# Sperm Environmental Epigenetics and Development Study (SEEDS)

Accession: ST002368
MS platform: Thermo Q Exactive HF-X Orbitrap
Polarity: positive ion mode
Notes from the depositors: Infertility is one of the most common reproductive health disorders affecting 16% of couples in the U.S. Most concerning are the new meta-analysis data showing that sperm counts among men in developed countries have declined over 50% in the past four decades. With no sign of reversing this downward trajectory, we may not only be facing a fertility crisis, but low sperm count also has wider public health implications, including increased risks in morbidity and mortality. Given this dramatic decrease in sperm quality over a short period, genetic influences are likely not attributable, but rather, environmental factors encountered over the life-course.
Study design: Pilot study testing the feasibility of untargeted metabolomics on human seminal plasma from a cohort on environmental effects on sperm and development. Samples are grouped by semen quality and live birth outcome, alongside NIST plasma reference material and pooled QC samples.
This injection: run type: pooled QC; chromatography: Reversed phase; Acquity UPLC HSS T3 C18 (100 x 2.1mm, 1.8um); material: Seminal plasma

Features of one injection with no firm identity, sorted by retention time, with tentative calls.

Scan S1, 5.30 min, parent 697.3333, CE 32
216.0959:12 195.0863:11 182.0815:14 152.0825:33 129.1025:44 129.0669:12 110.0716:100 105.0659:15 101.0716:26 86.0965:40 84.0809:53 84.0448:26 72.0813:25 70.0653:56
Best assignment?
Fragments with one fitting formula: 129.1025 C6H13N2O+, 110.0716 C5H8N3+, 105.0659 C3H9N2O2+, 101.0716 C4H9N2O+, 86.0965 C5H12N+, 84.0809 C5H10N+, 84.0448 C4H6NO+, 72.0813 C4H10N+, 70.0653 C4H8N+. Possible markers: 110.0716 (histidine immonium), 86.0965 (leucine or isoleucine immonium), 84.0809 (lysine or pipecolate immonium).

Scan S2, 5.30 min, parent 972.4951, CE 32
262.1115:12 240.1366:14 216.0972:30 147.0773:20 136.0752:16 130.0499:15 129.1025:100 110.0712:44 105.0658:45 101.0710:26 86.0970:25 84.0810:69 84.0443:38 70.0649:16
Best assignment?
Fragments with one fitting formula: 130.0499 C5H8NO3+, 129.1025 C6H13N2O+, 110.0712 C5H8N3+, 105.0658 C3H9N2O2+, 101.0710 C4H9N2O+, 86.0970 C5H12N+, 84.0810 C5H10N+, 84.0443 C4H6NO+, 70.0649 C4H8N+. Possible markers: 110.0712 (histidine immonium), 86.0970 (leucine or isoleucine immonium), 84.0810 (lysine or pipecolate immonium).

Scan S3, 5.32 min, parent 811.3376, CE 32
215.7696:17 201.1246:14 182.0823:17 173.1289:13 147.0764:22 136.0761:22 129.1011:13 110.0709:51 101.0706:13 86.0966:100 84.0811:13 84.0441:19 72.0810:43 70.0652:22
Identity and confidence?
Fragments with one fitting formula: 173.1289 C8H17N2O2+, 147.0764 C5H11N2O3+, 136.0761 C8H10NO+, 110.0709 C5H8N3+, 101.0706 C4H9N2O+, 86.0966 C5H12N+, 84.0811 C5H10N+, 84.0441 C4H6NO+, 72.0810 C4H10N+, 70.0652 C4H8N+. Possible markers: 136.0761 (tyrosine immonium), 110.0709 (histidine immonium), 86.0966 (leucine or isoleucine immonium).

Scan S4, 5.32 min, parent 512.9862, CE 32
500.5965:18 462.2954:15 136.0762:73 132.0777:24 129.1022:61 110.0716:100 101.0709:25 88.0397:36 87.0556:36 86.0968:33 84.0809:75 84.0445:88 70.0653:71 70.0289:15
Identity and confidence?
Fragments with one fitting formula: 136.0762 C8H10NO+, 129.1022 C6H13N2O+, 110.0716 C5H8N3+, 101.0709 C4H9N2O+, 88.0397 C3H6NO2+, 87.0556 C3H7N2O+, 86.0968 C5H12N+, 84.0809 C5H10N+, 84.0445 C4H6NO+, 70.0653 C4H8N+, 70.0289 C3H4NO+. Possible markers: 136.0762 (tyrosine immonium), 110.0716 (histidine immonium), 84.0809 (lysine or pipecolate immonium). The spectrum may be mixed.

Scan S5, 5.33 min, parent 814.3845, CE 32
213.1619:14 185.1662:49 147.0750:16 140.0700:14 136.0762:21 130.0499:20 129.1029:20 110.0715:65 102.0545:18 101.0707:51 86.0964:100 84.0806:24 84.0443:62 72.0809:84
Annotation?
Fragments with one fitting formula: 136.0762 C8H10NO+, 130.0499 C5H8NO3+, 129.1029 C6H13N2O+, 110.0715 C5H8N3+, 102.0545 C4H8NO2+, 101.0707 C4H9N2O+, 86.0964 C5H12N+, 84.0806 C5H10N+, 84.0443 C4H6NO+, 72.0809 C4H10N+. Possible markers: 136.0762 (tyrosine immonium), 110.0715 (histidine immonium), 86.0964 (leucine or isoleucine immonium). The spectrum may be mixed.

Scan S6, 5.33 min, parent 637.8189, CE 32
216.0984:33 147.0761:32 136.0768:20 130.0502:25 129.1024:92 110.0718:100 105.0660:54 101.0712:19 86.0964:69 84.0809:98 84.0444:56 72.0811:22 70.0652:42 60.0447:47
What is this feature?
Fragments with one fitting formula: 147.0761 C5H11N2O3+, 130.0502 C5H8NO3+, 129.1024 C6H13N2O+, 110.0718 C5H8N3+, 105.0660 C3H9N2O2+, 101.0712 C4H9N2O+, 86.0964 C5H12N+, 84.0809 C5H10N+, 84.0444 C4H6NO+, 72.0811 C4H10N+, 70.0652 C4H8N+, 60.0447 C2H6NO+. Possible markers: 110.0718 (histidine immonium), 86.0964 (leucine or isoleucine immonium), 84.0809 (lysine or pipecolate immonium).

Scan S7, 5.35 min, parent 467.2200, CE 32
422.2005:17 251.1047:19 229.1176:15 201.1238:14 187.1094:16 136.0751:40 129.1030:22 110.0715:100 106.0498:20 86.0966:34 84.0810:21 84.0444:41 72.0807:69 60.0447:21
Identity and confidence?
Fragments with one fitting formula: 110.0715 C5H8N3+, 106.0498 C3H8NO3+, 86.0966 C5H12N+, 84.0810 C5H10N+, 84.0444 C4H6NO+, 72.0807 C4H10N+, 60.0447 C2H6NO+. Possible markers: 110.0715 (histidine immonium), 86.0966 (leucine or isoleucine immonium), 84.0810 (lysine or pipecolate immonium). The spectrum may be mixed.

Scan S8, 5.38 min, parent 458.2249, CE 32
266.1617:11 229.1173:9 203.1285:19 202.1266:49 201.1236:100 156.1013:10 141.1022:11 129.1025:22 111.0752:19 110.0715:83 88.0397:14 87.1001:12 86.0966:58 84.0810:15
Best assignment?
Fragments with one fitting formula: 141.1022 C7H13N2O+, 129.1025 C6H13N2O+, 110.0715 C5H8N3+, 88.0397 C3H6NO2+, 86.0966 C5H12N+, 84.0810 C5H10N+. Possible markers: 110.0715 (histidine immonium), 86.0966 (leucine or isoleucine immonium), 84.0810 (lysine or pipecolate immonium). The spectrum may be mixed.
